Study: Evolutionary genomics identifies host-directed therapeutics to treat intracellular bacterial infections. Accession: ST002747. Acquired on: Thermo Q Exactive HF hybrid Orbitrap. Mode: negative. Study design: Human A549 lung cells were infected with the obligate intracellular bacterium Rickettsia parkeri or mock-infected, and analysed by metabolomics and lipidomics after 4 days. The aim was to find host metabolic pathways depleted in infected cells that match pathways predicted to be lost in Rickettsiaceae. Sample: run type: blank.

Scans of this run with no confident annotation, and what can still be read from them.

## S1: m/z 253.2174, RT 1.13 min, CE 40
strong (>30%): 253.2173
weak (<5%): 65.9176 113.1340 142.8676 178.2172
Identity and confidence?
Best ion formula, uncertain: C16H29O2-.

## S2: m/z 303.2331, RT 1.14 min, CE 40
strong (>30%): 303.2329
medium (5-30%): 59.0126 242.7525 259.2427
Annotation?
C20H31O2-; most likely C20H32O2 as [M-H]-. No structure assigned.

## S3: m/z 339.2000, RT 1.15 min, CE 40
strong (>30%): 183.0113 [C8H7O3S-] 339.2001 [C19H31O3S- precursor]
medium (5-30%): 197.0276 [C9H9O3S-]
weak (<5%): 50.9230 205.1135 301.7949
Which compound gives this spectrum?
C19H31O3S-; most likely C19H32O3S as [M-H]-. No structure assigned. Estimated probability 0.72.
Possible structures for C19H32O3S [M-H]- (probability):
4-tridecan-3-ylbenzenesulfonic acid, CCCCCCCCCCC(CC)c1ccc(S(=O)(=O)O)cc1, p=0.12
4-tridecan-6-ylbenzenesulfonic acid, CCCCCCCC(CCCCC)c1ccc(S(=O)(=O)O)cc1, p=0.05
4-tridecylbenzenesulfonic acid, CCCCCCCCCCCCCc1ccc(S(=O)(=O)O)cc1, p=0.04
4-(5-methyldodecan-3-yl)benzenesulfonic acid, CCCCCCCC(C)CC(CC)c1ccc(S(=O)(=O)O)cc1, p=0.03
4-(5-methyldodecan-6-yl)benzenesulfonic acid, CCCCCCC(c1ccc(S(=O)(=O)O)cc1)C(C)CCCC, p=0.03
none of these, p=0.73

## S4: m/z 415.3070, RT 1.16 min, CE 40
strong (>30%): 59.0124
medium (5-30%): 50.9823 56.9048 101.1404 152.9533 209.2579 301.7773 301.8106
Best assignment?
Best ion formula, uncertain: C23H43O6-. This scan alone may not settle the call. Much of the strong signal is not assigned to this ion.

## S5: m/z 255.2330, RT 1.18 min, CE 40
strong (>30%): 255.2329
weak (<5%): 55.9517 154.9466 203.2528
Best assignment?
Best ion formula, uncertain: C16H31O2-.

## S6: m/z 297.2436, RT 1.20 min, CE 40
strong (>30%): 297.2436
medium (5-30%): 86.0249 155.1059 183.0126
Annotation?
Ion formula C18H33O3-; adduct and structure open.

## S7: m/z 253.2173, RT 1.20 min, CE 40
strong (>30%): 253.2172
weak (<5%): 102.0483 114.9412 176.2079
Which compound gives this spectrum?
Best ion formula, uncertain: C16H29O2-.

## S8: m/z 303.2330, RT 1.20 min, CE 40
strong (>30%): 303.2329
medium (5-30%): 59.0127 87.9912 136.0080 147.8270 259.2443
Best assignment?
C20H31O2-; most likely C20H32O2 as [M-H]-. No structure assigned.

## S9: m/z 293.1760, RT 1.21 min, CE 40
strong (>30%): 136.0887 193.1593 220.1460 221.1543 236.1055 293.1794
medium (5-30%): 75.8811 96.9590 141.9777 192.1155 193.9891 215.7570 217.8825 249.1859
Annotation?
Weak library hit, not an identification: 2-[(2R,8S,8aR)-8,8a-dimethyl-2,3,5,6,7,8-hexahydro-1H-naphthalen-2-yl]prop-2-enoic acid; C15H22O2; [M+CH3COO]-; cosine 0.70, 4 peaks. Formula candidates: C17H25O4-, score 0.90. Assuming C17H25O4-: main product ions: 249.1859 C16H25O2-, 221.1543 C14H21O2-, 193.1593 C13H21O-. Neutral losses: CO2 to 249.1859.

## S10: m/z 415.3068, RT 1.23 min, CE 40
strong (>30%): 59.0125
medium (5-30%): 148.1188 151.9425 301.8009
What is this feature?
Best ion formula, uncertain: C23H43O6-.

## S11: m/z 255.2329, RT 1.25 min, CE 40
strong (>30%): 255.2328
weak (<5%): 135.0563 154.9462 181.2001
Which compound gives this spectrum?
Best ion formula, uncertain: C16H31O2-.

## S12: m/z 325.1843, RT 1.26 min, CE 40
strong (>30%): 183.0116 [C8H7O3S-] 325.1849 [C18H29O3S- precursor]
medium (5-30%): 94.0358 140.0298 [C7H8OS-•] 301.8007
Identity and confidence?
C18H29O3S-; most likely C18H30O3S as [M-H]-. No structure assigned. Estimated probability 0.73.
Possible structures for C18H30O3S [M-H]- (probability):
Dodecylbenzenesulfonic acid, CCCCCCCCCCCCc1ccc(S(=O)(=O)O)cc1, p=0.26
4-dodecan-3-ylbenzenesulfonic acid, CCCCCCCCCC(CC)c1ccc(S(=O)(=O)O)cc1, p=0.11
2-dodecylbenzenesulfonic acid, CCCCCCCCCCCCc1ccccc1S(=O)(=O)O, p=0.09
none of these, p=0.54

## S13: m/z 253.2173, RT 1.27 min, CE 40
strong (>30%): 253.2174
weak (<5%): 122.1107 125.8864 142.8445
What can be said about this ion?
Best ion formula, uncertain: C16H29O2-.

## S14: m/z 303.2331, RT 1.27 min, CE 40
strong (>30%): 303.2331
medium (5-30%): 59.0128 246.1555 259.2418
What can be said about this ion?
Ion formula C20H31O2-; adduct and structure open. This scan alone may not settle the call.

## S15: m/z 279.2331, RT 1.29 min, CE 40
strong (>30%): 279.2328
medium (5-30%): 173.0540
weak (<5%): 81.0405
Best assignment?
Best ion formula, uncertain: C18H31O2-. This ion alone may not settle the call.

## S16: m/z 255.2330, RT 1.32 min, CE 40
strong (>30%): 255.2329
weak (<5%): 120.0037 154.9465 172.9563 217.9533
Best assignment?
Best ion formula, uncertain: C16H31O2-.
